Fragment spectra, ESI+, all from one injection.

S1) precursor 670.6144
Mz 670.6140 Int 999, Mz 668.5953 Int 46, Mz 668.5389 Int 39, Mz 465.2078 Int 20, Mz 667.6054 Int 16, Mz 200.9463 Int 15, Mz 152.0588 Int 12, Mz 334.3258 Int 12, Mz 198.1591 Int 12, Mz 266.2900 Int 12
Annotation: Best ion formula, uncertain: C44H80NO3+. A better scan would help confirm this. RT 11.4 min.

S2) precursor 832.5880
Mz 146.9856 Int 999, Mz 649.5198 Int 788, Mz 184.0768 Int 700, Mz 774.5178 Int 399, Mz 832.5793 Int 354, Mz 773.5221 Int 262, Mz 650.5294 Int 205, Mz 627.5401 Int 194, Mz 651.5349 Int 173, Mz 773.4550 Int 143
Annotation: Best ion formula, uncertain: C46H84NNaO8P+. Class: Glycerophospholipids. Confidence 0.61. RT 11.4 min.
Annotated peaks: 146.9856: C4H4O4P+ | 184.0768: C12H10NO+ | 832.5793: precursor

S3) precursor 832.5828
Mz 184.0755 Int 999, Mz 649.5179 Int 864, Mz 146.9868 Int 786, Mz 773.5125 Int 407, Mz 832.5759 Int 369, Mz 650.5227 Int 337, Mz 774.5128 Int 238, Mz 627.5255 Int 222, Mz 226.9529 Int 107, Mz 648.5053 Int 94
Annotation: C48H83NO8P+; most likely C48H82NO8P as [M+H]+. No structure assigned. Class: Glycerophospholipids. Confidence 0.89. RT 11.9 min.
Annotated peaks: 773.5125: C45H74O8P+ | 774.5128: C44H73NO8P+

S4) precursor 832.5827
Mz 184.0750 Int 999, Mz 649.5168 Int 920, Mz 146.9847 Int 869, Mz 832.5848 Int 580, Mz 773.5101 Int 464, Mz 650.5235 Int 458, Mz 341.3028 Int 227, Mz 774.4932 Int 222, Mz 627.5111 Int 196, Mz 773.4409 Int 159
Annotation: C48H83NO8P+; most likely C48H82NO8P as [M+H]+. No structure assigned. Class: Glycerophospholipids. Confidence 0.83. RT 12.0 min.
Annotated peaks: 146.9847: C4H4O4P+ | 184.0750: C5H15NO4P+ | 627.5111: C37H72O5P+ | 773.5101: C45H74O8P+ | 832.5848: precursor

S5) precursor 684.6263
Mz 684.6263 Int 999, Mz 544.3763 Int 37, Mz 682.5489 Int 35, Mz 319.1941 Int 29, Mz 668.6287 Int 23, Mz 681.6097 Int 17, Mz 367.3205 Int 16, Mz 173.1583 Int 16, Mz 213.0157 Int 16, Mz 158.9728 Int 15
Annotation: Best ion formula, uncertain: C43H83NNaO3+. Another ion of the same compound would help confirm this. RT 12.0 min.

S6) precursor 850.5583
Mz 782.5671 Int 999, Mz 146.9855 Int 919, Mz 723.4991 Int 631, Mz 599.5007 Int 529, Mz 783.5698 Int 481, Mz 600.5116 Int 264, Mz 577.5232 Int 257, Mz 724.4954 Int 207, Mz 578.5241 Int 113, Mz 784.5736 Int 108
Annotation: Best ion formula, uncertain: C45H82NNaO10P+. Another ion of the same compound would help confirm this. Confidence 0.57. RT 12.1 min.
Annotated peaks: 146.9855: C4H4O4P+

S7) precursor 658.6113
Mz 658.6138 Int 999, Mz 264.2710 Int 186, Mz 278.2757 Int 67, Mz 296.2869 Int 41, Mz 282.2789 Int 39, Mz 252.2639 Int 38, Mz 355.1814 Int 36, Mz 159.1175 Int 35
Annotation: Likely the lipid Cer 43:4;O2 (C43H79NO3, [M+H]+). Confidence 0.80. RT 12.1 min.
Annotated peaks: 159.1175: C12H15+ | 264.2710: C18H34N+ | 282.2789: C18H36NO+ | 658.6138: precursor

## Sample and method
Source given for the study: animalia
Instrument: maXis
Preparation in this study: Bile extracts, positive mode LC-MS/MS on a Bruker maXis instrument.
Material: bile
Method: positive mode LC-MS/MS, maXis
Study: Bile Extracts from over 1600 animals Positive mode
Keywords: Bile Acids, Animals, Bile Salts
